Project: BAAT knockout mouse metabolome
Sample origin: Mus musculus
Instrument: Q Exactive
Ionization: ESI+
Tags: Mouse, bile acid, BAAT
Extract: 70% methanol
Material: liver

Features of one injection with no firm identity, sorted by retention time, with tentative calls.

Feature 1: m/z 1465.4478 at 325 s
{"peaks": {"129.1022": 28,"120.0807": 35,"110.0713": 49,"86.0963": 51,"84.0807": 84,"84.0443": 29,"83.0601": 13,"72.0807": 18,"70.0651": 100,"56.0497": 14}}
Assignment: Small ions: 110.0713 C5H8N3+, 86.0963 C5H12N+, 84.0807 C5H10N+, 84.0443 C4H6NO+, 83.0601 C4H7N2+, 72.0807 C4H10N+, 70.0651 C4H8N+, 56.0497 C3H6N+. Commonly read as 110.0713 (histidine immonium), 86.0963 (leucine or isoleucine immonium), 84.0807 (lysine or pipecolate immonium), though other structures fit.

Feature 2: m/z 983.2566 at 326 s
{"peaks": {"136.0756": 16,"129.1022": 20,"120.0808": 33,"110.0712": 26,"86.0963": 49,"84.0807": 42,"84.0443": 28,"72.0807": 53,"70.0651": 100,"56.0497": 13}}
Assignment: Small ions: 136.0756 C8H10NO+, 110.0712 C5H8N3+, 86.0963 C5H12N+, 84.0807 C5H10N+, 84.0443 C4H6NO+, 72.0807 C4H10N+, 70.0651 C4H8N+, 56.0497 C3H6N+. Commonly read as 136.0756 (tyrosine immonium), 110.0712 (histidine immonium), 86.0963 (leucine or isoleucine immonium), though other structures fit.

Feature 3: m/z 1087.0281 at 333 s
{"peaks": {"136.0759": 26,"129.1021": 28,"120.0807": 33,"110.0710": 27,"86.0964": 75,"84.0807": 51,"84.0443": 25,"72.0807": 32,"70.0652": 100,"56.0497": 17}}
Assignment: Small ions: 136.0759 C8H10NO+, 110.0710 C5H8N3+, 86.0964 C5H12N+, 84.0807 C5H10N+, 84.0443 C4H6NO+, 72.0807 C4H10N+, 70.0652 C4H8N+, 56.0497 C3H6N+. Commonly read as 136.0759 (tyrosine immonium), 110.0710 (histidine immonium), 86.0964 (leucine or isoleucine immonium), though other structures fit.

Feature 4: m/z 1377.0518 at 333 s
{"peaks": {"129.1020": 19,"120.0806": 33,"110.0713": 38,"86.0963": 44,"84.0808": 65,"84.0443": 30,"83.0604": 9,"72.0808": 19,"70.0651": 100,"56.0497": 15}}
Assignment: Small ions: 110.0713 C5H8N3+, 86.0963 C5H12N+, 84.0808 C5H10N+, 84.0443 C4H6NO+, 83.0604 C4H7N2+, 72.0808 C4H10N+, 70.0651 C4H8N+, 56.0497 C3H6N+. Commonly read as 110.0713 (histidine immonium), 86.0963 (leucine or isoleucine immonium), 84.0808 (lysine or pipecolate immonium), though other structures fit.

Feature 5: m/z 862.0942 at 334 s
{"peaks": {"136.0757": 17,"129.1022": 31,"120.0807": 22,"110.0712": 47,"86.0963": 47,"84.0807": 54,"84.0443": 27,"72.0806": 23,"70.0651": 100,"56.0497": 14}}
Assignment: Small ions: 136.0757 C8H10NO+, 110.0712 C5H8N3+, 86.0963 C5H12N+, 84.0807 C5H10N+, 84.0443 C4H6NO+, 72.0806 C4H10N+, 70.0651 C4H8N+, 56.0497 C3H6N+. Commonly read as 136.0757 (tyrosine immonium), 110.0712 (histidine immonium), 86.0963 (leucine or isoleucine immonium), though other structures fit.

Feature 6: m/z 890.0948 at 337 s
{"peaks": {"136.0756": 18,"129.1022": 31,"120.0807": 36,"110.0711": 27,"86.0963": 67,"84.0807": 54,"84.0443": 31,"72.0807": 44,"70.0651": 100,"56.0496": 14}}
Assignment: Small ions: 136.0756 C8H10NO+, 110.0711 C5H8N3+, 86.0963 C5H12N+, 84.0807 C5H10N+, 84.0443 C4H6NO+, 72.0807 C4H10N+, 70.0651 C4H8N+, 56.0496 C3H6N+. Commonly read as 136.0756 (tyrosine immonium), 110.0711 (histidine immonium), 86.0963 (leucine or isoleucine immonium), though other structures fit.

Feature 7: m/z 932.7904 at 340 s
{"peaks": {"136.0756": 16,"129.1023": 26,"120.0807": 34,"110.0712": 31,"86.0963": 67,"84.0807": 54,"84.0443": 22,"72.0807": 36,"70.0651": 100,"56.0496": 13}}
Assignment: Small ions: 136.0756 C8H10NO+, 110.0712 C5H8N3+, 86.0963 C5H12N+, 84.0807 C5H10N+, 84.0443 C4H6NO+, 72.0807 C4H10N+, 70.0651 C4H8N+, 56.0496 C3H6N+. Commonly read as 136.0756 (tyrosine immonium), 110.0712 (histidine immonium), 86.0963 (leucine or isoleucine immonium), though other structures fit.

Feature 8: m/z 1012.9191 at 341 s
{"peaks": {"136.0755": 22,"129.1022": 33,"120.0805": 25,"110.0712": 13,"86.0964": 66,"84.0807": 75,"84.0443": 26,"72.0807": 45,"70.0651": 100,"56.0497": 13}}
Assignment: Small ions: 136.0755 C8H10NO+, 110.0712 C5H8N3+, 86.0964 C5H12N+, 84.0807 C5H10N+, 84.0443 C4H6NO+, 72.0807 C4H10N+, 70.0651 C4H8N+, 56.0497 C3H6N+. Commonly read as 136.0755 (tyrosine immonium), 86.0964 (leucine or isoleucine immonium), 84.0807 (lysine or pipecolate immonium), though other structures fit.

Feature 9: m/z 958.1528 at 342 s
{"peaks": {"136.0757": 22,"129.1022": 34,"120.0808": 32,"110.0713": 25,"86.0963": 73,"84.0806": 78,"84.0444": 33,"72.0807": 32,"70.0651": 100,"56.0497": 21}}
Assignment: Small ions: 136.0757 C8H10NO+, 110.0713 C5H8N3+, 86.0963 C5H12N+, 84.0806 C5H10N+, 84.0444 C4H6NO+, 72.0807 C4H10N+, 70.0651 C4H8N+, 56.0497 C3H6N+. Commonly read as 136.0757 (tyrosine immonium), 110.0713 (histidine immonium), 86.0963 (leucine or isoleucine immonium), though other structures fit.

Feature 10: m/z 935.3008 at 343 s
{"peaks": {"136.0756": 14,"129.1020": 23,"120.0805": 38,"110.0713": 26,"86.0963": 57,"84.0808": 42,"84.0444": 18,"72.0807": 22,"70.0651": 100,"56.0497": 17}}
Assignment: Small ions: 136.0756 C8H10NO+, 110.0713 C5H8N3+, 86.0963 C5H12N+, 84.0808 C5H10N+, 84.0444 C4H6NO+, 72.0807 C4H10N+, 70.0651 C4H8N+, 56.0497 C3H6N+. Commonly read as 110.0713 (histidine immonium), 86.0963 (leucine or isoleucine immonium), 84.0808 (lysine or pipecolate immonium), though other structures fit.

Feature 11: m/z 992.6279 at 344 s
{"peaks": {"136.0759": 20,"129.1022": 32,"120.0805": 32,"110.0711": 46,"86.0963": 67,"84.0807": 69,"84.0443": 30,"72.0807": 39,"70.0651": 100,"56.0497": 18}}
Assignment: Small ions: 136.0759 C8H10NO+, 110.0711 C5H8N3+, 86.0963 C5H12N+, 84.0807 C5H10N+, 84.0443 C4H6NO+, 72.0807 C4H10N+, 70.0651 C4H8N+, 56.0497 C3H6N+. Commonly read as 136.0759 (tyrosine immonium), 110.0711 (histidine immonium), 86.0963 (leucine or isoleucine immonium), though other structures fit.

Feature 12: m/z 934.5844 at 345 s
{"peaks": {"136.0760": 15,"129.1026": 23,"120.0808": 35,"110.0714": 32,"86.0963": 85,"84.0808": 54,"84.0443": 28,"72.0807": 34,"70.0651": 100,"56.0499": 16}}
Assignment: Small ions: 136.0760 C8H10NO+, 86.0963 C5H12N+, 84.0808 C5H10N+, 84.0443 C4H6NO+, 72.0807 C4H10N+, 70.0651 C4H8N+, 56.0499 C3H6N+. Commonly read as 136.0760 (tyrosine immonium), 86.0963 (leucine or isoleucine immonium), 84.0808 (lysine or pipecolate immonium), though other structures fit.

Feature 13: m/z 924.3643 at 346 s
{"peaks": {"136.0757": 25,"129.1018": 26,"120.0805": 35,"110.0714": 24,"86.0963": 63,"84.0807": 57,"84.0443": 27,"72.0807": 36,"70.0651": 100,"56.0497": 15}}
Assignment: Small ions: 136.0757 C8H10NO+, 86.0963 C5H12N+, 84.0807 C5H10N+, 84.0443 C4H6NO+, 72.0807 C4H10N+, 70.0651 C4H8N+, 56.0497 C3H6N+. Commonly read as 136.0757 (tyrosine immonium), 86.0963 (leucine or isoleucine immonium), 84.0807 (lysine or pipecolate immonium), though other structures fit.

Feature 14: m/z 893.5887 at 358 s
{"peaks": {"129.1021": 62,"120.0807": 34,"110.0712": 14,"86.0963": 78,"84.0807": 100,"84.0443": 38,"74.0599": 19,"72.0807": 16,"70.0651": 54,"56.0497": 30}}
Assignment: Small ions: 110.0712 C5H8N3+, 86.0963 C5H12N+, 84.0807 C5H10N+, 84.0443 C4H6NO+, 74.0599 C3H8NO+, 72.0807 C4H10N+, 70.0651 C4H8N+, 56.0497 C3H6N+. Commonly read as 86.0963 (leucine or isoleucine immonium), 84.0807 (lysine or pipecolate immonium), 84.0443 (glutamate or glutamine fragment), though other structures fit.

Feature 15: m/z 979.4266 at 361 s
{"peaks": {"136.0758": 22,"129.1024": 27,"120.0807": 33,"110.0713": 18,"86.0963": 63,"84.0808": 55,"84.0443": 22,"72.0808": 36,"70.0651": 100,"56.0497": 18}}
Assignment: Small ions: 136.0758 C8H10NO+, 110.0713 C5H8N3+, 86.0963 C5H12N+, 84.0808 C5H10N+, 84.0443 C4H6NO+, 72.0808 C4H10N+, 70.0651 C4H8N+, 56.0497 C3H6N+. Commonly read as 136.0758 (tyrosine immonium), 110.0713 (histidine immonium), 86.0963 (leucine or isoleucine immonium), though other structures fit.

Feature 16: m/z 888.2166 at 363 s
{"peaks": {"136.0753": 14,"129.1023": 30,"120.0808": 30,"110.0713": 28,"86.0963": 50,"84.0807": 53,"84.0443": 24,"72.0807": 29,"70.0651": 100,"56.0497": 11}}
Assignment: Small ions: 110.0713 C5H8N3+, 86.0963 C5H12N+, 84.0807 C5H10N+, 84.0443 C4H6NO+, 72.0807 C4H10N+, 70.0651 C4H8N+, 56.0497 C3H6N+. Commonly read as 110.0713 (histidine immonium), 86.0963 (leucine or isoleucine immonium), 84.0807 (lysine or pipecolate immonium), though other structures fit.

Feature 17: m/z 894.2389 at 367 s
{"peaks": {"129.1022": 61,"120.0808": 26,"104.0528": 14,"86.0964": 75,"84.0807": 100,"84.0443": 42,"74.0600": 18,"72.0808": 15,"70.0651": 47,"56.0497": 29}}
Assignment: Small ions: 86.0964 C5H12N+, 84.0807 C5H10N+, 84.0443 C4H6NO+, 74.0600 C3H8NO+, 72.0808 C4H10N+, 70.0651 C4H8N+, 56.0497 C3H6N+. Commonly read as 86.0964 (leucine or isoleucine immonium), 84.0807 (lysine or pipecolate immonium), 84.0443 (glutamate or glutamine fragment), though other structures fit.

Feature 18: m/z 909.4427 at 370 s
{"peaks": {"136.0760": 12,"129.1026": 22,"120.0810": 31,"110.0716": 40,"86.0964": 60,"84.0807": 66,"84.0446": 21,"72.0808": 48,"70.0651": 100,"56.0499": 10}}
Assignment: Small ions: 136.0760 C8H10NO+, 86.0964 C5H12N+, 84.0807 C5H10N+, 84.0446 C4H6NO+, 72.0808 C4H10N+, 70.0651 C4H8N+, 56.0499 C3H6N+. Commonly read as 86.0964 (leucine or isoleucine immonium), 84.0807 (lysine or pipecolate immonium), 84.0446 (glutamate or glutamine fragment), though other structures fit.

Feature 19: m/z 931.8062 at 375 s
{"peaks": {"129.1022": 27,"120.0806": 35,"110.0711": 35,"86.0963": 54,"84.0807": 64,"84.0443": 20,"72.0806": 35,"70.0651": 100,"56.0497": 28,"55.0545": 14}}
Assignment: Small ions: 110.0711 C5H8N3+, 86.0963 C5H12N+, 84.0807 C5H10N+, 84.0443 C4H6NO+, 72.0806 C4H10N+, 70.0651 C4H8N+, 56.0497 C3H6N+, 55.0545 C4H7+. Commonly read as 110.0711 (histidine immonium), 86.0963 (leucine or isoleucine immonium), 84.0807 (lysine or pipecolate immonium), though other structures fit.

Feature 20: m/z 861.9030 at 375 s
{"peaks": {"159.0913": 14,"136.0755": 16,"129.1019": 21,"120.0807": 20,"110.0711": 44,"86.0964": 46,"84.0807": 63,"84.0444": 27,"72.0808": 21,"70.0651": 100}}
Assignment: Small ions: 159.0913 C10H11N2+, 136.0755 C8H10NO+, 110.0711 C5H8N3+, 86.0964 C5H12N+, 84.0807 C5H10N+, 84.0444 C4H6NO+, 72.0808 C4H10N+, 70.0651 C4H8N+. Commonly read as 136.0755 (tyrosine immonium), 110.0711 (histidine immonium), 86.0964 (leucine or isoleucine immonium), though other structures fit.

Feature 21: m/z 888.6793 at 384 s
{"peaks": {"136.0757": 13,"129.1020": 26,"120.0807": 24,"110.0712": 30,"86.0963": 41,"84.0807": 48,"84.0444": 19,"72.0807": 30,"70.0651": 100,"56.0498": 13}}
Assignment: Small ions: 136.0757 C8H10NO+, 110.0712 C5H8N3+, 86.0963 C5H12N+, 84.0807 C5H10N+, 84.0444 C4H6NO+, 72.0807 C4H10N+, 70.0651 C4H8N+, 56.0498 C3H6N+. Commonly read as 110.0712 (histidine immonium), 86.0963 (leucine or isoleucine immonium), 84.0807 (lysine or pipecolate immonium), though other structures fit.

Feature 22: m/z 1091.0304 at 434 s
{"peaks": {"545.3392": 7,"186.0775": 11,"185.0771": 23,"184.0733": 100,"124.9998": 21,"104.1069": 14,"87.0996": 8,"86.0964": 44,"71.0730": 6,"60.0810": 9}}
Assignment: Small ions: 104.1069 C5H14NO+, 86.0964 C5H12N+, 60.0810 C3H10N+.
